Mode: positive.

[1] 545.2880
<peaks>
70.066=36 C4H8N+
72.081=45 C4H10N+
84.045=11 C4H6NO+
84.081=7 C5H10N+
86.097=100 C5H12N+
87.055=5 C3H7N2O+
101.071=7 C4H9N2O+
102.055=9 C4H8NO2+
110.071=11 C5H8N3+
116.071=8 C5H10NO2+
120.081=8
129.102=11 C6H13N2O+
136.076=13 C8H10NO+
143.118=7 C7H15N2O+
171.113=6 C8H15N2O2+
185.128=8 C9H17N2O2+
185.165=8 C10H21N2O+
187.072=9
187.108=28 C8H15N2O3+
201.123=11 C9H17N2O3+
213.160=6 C11H21N2O2+
215.104=8
215.138=9 C10H19N2O3+
228.134=6 C10H18N3O3+
229.119=6
230.078=6 C8H12N3O5+
244.092=15 C9H14N3O5+
267.120=6
</peaks>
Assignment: C23H41N6O9+; most likely C23H40N6O9 as [M+H]+. No structure assigned. A better scan would help confirm this. Observed at 125 s.

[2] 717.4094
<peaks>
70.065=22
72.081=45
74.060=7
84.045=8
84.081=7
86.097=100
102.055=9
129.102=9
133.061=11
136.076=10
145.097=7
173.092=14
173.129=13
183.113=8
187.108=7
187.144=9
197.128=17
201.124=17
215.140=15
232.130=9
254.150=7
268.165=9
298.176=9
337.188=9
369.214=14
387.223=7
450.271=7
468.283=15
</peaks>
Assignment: By mass alone: 102.055 C4H8NO2+, 86.097 C5H12N+, 84.081 C5H10N+, 84.045 C4H6NO+, 74.060 C3H8NO+, 72.081 C4H10N+, 70.065 C4H8N+. No confident formula. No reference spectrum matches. Observed at 125 s.

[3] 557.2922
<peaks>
70.066=100 C4H8N+
72.081=39 C4H10N+
74.060=9 C3H8NO+
84.045=10 C4H6NO+
84.081=12 C5H10N+
86.097=82 C5H12N+
87.055=7 C3H7N2O+
101.071=7 C4H9N2O+
110.071=15 C5H8N3+
116.071=12 C5H10NO2+
120.081=13
129.102=13 C6H13N2O+
136.076=16 C8H10NO+
184.109=7 C8H14N3O2+
185.092=12 C8H13N2O3+
195.076=34 C9H11N2O3+
201.123=19 C9H17N2O3+
212.103=45 C9H14N3O3+
213.087=24
215.140=11 C10H19N2O3+
229.119=7
229.154=10 C11H21N2O3+
279.132=10
292.093=17 C13H14N3O5+
309.119=9
310.101=13
327.129=11 C13H19N4O6+
440.215=9 C19H30N5O7+ (C5H11NO2 lost)
</peaks>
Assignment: C24H41N6O9+; most likely C24H40N6O9 as [M+H]+. No structure assigned. Observed at 126 s.

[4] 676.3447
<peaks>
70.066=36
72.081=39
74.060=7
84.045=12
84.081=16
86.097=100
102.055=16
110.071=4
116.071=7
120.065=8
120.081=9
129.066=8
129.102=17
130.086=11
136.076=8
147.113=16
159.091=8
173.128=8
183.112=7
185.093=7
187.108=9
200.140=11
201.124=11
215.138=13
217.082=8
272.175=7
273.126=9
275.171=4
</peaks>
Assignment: By mass alone: 159.091 C10H11N2+, 116.071 C5H10NO2+, 102.055 C4H8NO2+, 86.097 C5H12N+, 84.081 C5H10N+, 84.045 C4H6NO+, 74.060 C3H8NO+, 72.081 C4H10N+, 70.066 C4H8N+. No confident formula. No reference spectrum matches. Observed at 126 s.

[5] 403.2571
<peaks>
70.066=25 C4H8N+
72.081=26 C4H10N+
74.060=11 C3H8NO+
84.045=10 C4H6NO+
84.081=9 C5H10N+
86.097=100 C5H12N+
87.100=7
101.071=4 C4H9N2O+
110.071=9 C5H8N3+
116.071=11 C5H10NO2+
120.081=15
129.066=7 C5H9N2O2+
129.102=6 C6H13N2O+
132.081=5 C9H10N+
132.102=10 C6H14NO2+
136.076=8 C8H10NO+
142.123=5 C8H16NO+
143.118=12 C7H15N2O+
159.077=5 C6H11N2O3+
171.113=6 C8H15N2O2+
173.128=6 C8H17N2O2+
187.087=6 C11H11N2O+
187.144=12 C9H19N2O2+
189.123=9 C8H17N2O3+
201.124=5 C9H17N2O3+
215.139=13 C10H19N2O3+ (C8H16N2O3 lost)
260.139=7
288.134=5
</peaks>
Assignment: C18H35N4O6+; most likely C18H34N4O6 as [M+H]+. No structure assigned. Class: Polypeptides. Observed at 127 s.

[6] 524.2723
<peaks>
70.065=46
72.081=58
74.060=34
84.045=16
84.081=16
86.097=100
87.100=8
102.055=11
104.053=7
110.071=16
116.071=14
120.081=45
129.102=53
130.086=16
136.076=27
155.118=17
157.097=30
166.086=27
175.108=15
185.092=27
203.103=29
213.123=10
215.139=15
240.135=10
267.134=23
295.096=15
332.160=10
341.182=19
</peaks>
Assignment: By mass alone: 116.071 C5H10NO2+, 102.055 C4H8NO2+, 86.097 C5H12N+, 84.081 C5H10N+, 84.045 C4H6NO+, 74.060 C3H8NO+, 72.081 C4H10N+, 70.065 C4H8N+. No confident formula. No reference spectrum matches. Observed at 129 s.

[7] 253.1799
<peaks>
67.055=12 C5H7+ (C10H18O3 lost)
69.070=17 C5H9+ (C10H16O3 lost)
81.070=40 C6H9+ (C9H16O3 lost)
93.070=15 C7H9+ (C8H16O3 lost)
95.086=100 C7H11+ (C8H14O3 lost)
97.065=12 C6H9O+ (C9H16O2 lost)
104.107=12
107.086=43 C8H11+ (C7H14O3 lost)
109.101=70 C8H13+ (C7H12O3 lost)
119.086=32 C9H11+ (C6H14O3 lost)
121.101=18 C9H13+ (C6H12O3 lost)
123.117=20 C9H15+ (C6H10O3 lost)
133.101=21 C10H13+ (C5H12O3 lost)
135.117=20 C10H15+ (C5H10O3 lost)
163.148=14 C12H19+ (C3H6O3 lost)
173.133=21 C13H17+ (C2H8O3 lost)
175.148=33 C13H19+ (C2H6O3 lost)
189.164=15 C14H21+ (CH2O2 + H2O lost)
191.143=28 C13H19O+ (C2H6O2 lost)
199.148=13 C15H19+ (3 H2O lost)
205.159=10 C14H21O+ (CH4O2 lost)
217.159=27 C15H21O+ (2 H2O lost)
223.170=55 C14H23O2+ (CH2O lost)
224.172=10
235.169=84 C15H23O2+ (H2O lost)
236.038=12
236.173=20
253.179=12 precursor
</peaks>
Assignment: C15H25O3+; most likely C15H24O3 as [M+H]+. No structure assigned. Observed at 129 s.

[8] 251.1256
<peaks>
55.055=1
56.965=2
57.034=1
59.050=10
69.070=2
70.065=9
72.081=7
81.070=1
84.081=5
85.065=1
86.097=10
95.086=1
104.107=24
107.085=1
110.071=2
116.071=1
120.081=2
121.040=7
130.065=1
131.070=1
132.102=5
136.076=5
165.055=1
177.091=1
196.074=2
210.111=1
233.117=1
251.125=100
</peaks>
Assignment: By mass alone: 130.065 C9H8N+, 116.071 C5H10NO2+, 107.085 C8H11+, 104.107 C5H14NO+, 95.086 C7H11+, 86.097 C5H12N+, 84.081 C5H10N+, 81.070 C6H9+, 72.081 C4H10N+, 70.065 C4H8N+, 69.070 C5H9+, 59.050 C3H7O+, 57.034 C3H5O+, 55.055 C4H7+. No confident formula. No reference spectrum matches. Observed at 131 s.

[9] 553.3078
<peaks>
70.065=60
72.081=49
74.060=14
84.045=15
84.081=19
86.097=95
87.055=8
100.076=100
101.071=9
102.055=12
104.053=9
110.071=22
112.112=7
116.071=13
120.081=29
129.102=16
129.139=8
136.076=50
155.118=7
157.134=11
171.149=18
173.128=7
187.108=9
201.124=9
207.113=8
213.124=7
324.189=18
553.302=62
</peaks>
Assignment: By mass alone: 129.139 C7H17N2+, 116.071 C5H10NO2+, 112.112 C7H14N+, 102.055 C4H8NO2+, 101.071 C4H9N2O+, 87.055 C3H7N2O+, 86.097 C5H12N+, 84.081 C5H10N+, 84.045 C4H6NO+, 74.060 C3H8NO+, 72.081 C4H10N+, 70.065 C4H8N+. No confident formula. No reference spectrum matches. Observed at 132 s.

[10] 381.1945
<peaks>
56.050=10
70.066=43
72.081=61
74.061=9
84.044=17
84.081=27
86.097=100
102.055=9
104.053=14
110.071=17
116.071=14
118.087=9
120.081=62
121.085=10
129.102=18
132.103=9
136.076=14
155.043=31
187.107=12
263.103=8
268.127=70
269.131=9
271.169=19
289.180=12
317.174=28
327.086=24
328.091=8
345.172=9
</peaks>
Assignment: By mass alone: 132.103 C6H14NO2+, 118.087 C5H12NO2+, 116.071 C5H10NO2+, 102.055 C4H8NO2+, 86.097 C5H12N+, 84.081 C5H10N+, 84.044 C4H6NO+, 74.061 C3H8NO+, 72.081 C4H10N+, 70.066 C4H8N+, 56.050 C3H6N+. Formula candidates: C19H30N2O4P+ (score 0.45, explains 82%). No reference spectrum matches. Observed at 132 s.

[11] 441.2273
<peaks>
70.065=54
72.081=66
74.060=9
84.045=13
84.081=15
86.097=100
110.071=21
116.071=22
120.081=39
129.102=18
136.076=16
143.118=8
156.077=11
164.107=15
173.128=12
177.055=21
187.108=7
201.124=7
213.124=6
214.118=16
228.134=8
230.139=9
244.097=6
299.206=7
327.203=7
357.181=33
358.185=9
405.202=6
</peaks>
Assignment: By mass alone: 116.071 C5H10NO2+, 86.097 C5H12N+, 84.081 C5H10N+, 84.045 C4H6NO+, 74.060 C3H8NO+, 72.081 C4H10N+, 70.065 C4H8N+. No confident formula. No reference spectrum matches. Observed at 133 s.

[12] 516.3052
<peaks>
69.034=6 C4H5O+
70.065=32 C4H8N+
72.081=47 C4H10N+
74.060=6 C3H8NO+
84.044=8 C4H6NO+
84.081=7 C5H10N+
86.097=100 C5H12N+
87.044=21 C4H7O2+
89.060=49 C4H9O2+
99.044=18 C5H7O2+
101.071=5 C4H9N2O+
110.071=11 C5H8N3+
111.044=13 C6H7O2+
116.071=9 C5H10NO2+
120.081=12
129.102=10 C6H13N2O+
133.086=25 C6H13O3+
136.076=10 C8H10NO+
143.118=11 C7H15N2O+
155.071=11 C8H11O3+
157.134=12 C8H17N2O+
171.113=8 C8H15N2O2+
185.129=8 C9H17N2O2+
187.144=6 C9H19N2O2+
201.087=5 C8H13N2O4+
201.123=7 C9H17N2O3+
215.139=15 C10H19N2O3+
499.276=10 C23H39N4O8+ (NH3 lost)
</peaks>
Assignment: C23H42N5O8+; most likely C23H41N5O8 as [M+H]+. No structure assigned. A better scan would help confirm this. Observed at 135 s.

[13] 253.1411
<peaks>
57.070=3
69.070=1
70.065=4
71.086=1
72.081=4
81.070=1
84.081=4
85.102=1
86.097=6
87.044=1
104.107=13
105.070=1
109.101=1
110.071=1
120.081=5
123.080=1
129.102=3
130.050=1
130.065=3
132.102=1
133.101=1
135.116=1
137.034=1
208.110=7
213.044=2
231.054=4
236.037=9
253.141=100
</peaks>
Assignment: By mass alone: 135.116 C10H15+, 130.065 C9H8N+, 109.101 C8H13+, 104.107 C5H14NO+, 87.044 C4H7O2+, 86.097 C5H12N+, 85.102 C6H13+, 84.081 C5H10N+, 81.070 C6H9+, 72.081 C4H10N+, 71.086 C5H11+, 70.065 C4H8N+, 69.070 C5H9+, 57.070 C4H9+. No confident formula. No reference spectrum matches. Observed at 135 s.

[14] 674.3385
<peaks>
70.065=57 C4H8N+
72.081=39 C4H10N+
74.060=7 C3H8NO+
84.045=13 C4H6NO+
84.081=8 C5H10N+
86.097=100 C5H12N+
87.055=8 C3H7N2O+
101.071=7 C4H9N2O+
102.055=14 C4H8NO2+
104.053=6
110.071=10 C5H8N3+
115.050=8 C4H7N2O2+
120.081=10
129.103=8 C6H13N2O+
132.102=6 C6H14NO2+
136.076=16 C8H10NO+
173.129=5 C8H17N2O2+
183.113=7 C9H15N2O2+
187.071=6
197.129=6 C10H17N2O2+
201.087=8
201.123=28 C9H17N2O3+
215.140=14 C10H19N2O3+
217.118=11 C9H17N2O4+
228.135=6 C10H18N3O3+
229.119=10
243.134=6
244.093=9
</peaks>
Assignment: Tentative composition C28H48N7O12+. A better scan would help confirm this. Observed at 136 s.

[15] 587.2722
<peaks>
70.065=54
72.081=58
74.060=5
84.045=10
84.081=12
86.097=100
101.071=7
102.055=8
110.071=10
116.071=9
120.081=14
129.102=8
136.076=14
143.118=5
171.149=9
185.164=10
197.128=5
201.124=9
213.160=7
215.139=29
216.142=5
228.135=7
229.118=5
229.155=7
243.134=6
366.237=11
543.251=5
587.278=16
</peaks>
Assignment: By mass alone: 116.071 C5H10NO2+, 102.055 C4H8NO2+, 101.071 C4H9N2O+, 86.097 C5H12N+, 84.081 C5H10N+, 84.045 C4H6NO+, 74.060 C3H8NO+, 72.081 C4H10N+, 70.065 C4H8N+. No confident formula. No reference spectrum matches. Observed at 138 s.

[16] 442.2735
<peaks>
70.065=56 C4H8N+
72.081=86 C4H10N+
74.060=9 C3H8NO+
84.045=9 C4H6NO+
84.081=18 C5H10N+
86.097=100 C5H12N+
102.055=8 C4H8NO2+
107.049=13 C7H7O+
110.071=21 C5H8N3+
116.071=16 C5H10NO2+
120.066=6
120.081=32
129.102=16 C6H13N2O+
130.050=6 C5H8NO3+
130.086=6 C6H12NO2+
132.102=6 C6H14NO2+
136.076=17 C8H10NO+
143.118=6 C7H15N2O+
149.060=6 C9H9O2+
177.054=14 C10H9O3+
205.133=16 C12H17N2O+
206.118=82 C12H16NO2+
207.121=14
220.134=7 C13H18NO2+
229.155=11 C11H21N2O3+
276.207=7 C16H26N3O+ (C9H10O3 lost)
357.180=18 C20H25N2O4+ (C5H11N lost)
442.271=53 precursor
</peaks>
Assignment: C25H36N3O4+; most likely C25H35N3O4 as [M+H]+. No structure assigned. Class: Phenols. Observed at 138 s.
Structure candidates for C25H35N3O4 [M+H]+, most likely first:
NCCCCN(CCCNC(=O)CCc1ccc(O)cc1)C(=O)CCc1ccc(O)cc1 (in silico), p=0.09
O=C(CCc1ccc(O)cc1)NCCCCNCCCNC(=O)CCc1ccc(O)cc1 (in silico), p=0.05
none of these, p=0.86

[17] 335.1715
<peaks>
69.070=2
70.065=100 C4H8N+
71.069=4
72.081=3
84.081=2
86.097=55 C5H12N+
112.087=52 C5H10N3+
113.090=2
120.081=10
143.118=2
166.086=11 C9H12NO2+ (C7H11N3O2 lost)
171.113=6 C8H15N2O2+ (C8H8N2O2 lost)
177.102=4
207.065=2
223.108=8 C11H15N2O3+ (C5H8N2O lost)
335.171=9 precursor
</peaks>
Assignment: Tentative composition C16H23N4O4+. Observed at 138 s.

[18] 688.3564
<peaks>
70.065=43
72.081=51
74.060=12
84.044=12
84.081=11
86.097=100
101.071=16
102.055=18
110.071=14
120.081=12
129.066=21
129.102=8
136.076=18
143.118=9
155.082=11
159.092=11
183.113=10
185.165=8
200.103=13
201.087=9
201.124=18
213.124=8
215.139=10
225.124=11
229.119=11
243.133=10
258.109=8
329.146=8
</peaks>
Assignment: By mass alone: 102.055 C4H8NO2+, 101.071 C4H9N2O+, 86.097 C5H12N+, 84.081 C5H10N+, 84.044 C4H6NO+, 74.060 C3H8NO+, 72.081 C4H10N+, 70.065 C4H8N+. No confident formula. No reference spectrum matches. Observed at 139 s.

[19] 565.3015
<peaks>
70.065=33 C4H8N+
72.081=30 C4H10N+
74.060=14 C3H8NO+
84.045=8 C4H6NO+
84.081=7 C5H10N+
86.097=100 C5H12N+
87.100=6
101.071=10 C4H9N2O+
102.055=5 C4H8NO2+
110.072=11 C5H8N3+
116.071=5 C5H10NO2+
120.081=44
129.102=10 C6H13N2O+
136.076=21 C8H10NO+
143.118=8 C7H15N2O+
157.133=7 C8H17N2O+
159.077=6 C6H11N2O3+
185.165=7 C10H21N2O+
187.145=10 C9H19N2O2+
189.123=9 C8H17N2O3+
199.181=7 C11H23N2O+
201.123=8 C9H17N2O3+
205.097=7 C11H13N2O2+
215.139=10 C10H19N2O3+
221.129=29 C12H17N2O2+
249.123=16 C13H17N2O3+
306.144=19 C15H20N3O4+
377.181=12
</peaks>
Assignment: C26H41N6O8+; most likely C26H40N6O8 as [M+H]+. No structure assigned. A better scan would help confirm this. Observed at 139 s.

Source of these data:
Organism or sample type: Mus musculus
MS platform: Q Exactive
Run details: method: C18 UHPLC, Q Exactive, positive mode; material: feces; strain: C57BL/6N
Project: Mouse Sleep Disruption Study and Intervation
Accession: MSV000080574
